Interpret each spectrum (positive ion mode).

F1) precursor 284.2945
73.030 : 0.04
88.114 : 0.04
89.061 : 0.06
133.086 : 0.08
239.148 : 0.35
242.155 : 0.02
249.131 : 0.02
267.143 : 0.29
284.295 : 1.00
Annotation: Ion formula probably C18H38NO+. RT = 3.8 min

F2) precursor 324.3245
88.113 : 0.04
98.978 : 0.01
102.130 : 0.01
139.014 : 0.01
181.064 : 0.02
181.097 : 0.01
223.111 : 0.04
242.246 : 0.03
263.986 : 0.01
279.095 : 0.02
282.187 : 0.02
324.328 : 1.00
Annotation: Ion formula probably C21H42NO+. RT = 3.7 min

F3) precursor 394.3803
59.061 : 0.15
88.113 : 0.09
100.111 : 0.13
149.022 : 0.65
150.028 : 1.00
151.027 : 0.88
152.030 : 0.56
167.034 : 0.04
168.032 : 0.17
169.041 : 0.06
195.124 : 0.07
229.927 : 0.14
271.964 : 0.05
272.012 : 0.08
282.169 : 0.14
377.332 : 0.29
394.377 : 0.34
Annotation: Fragments with one fitting formula: 100.111 C6H14N+, 88.113 C5H14N+, 59.061 C2H7N2+. No formula scored well. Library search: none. RT = 3.9 min

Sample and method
This injection: material: lipid standards; method: QTOF positive mode; run type: standard
Title: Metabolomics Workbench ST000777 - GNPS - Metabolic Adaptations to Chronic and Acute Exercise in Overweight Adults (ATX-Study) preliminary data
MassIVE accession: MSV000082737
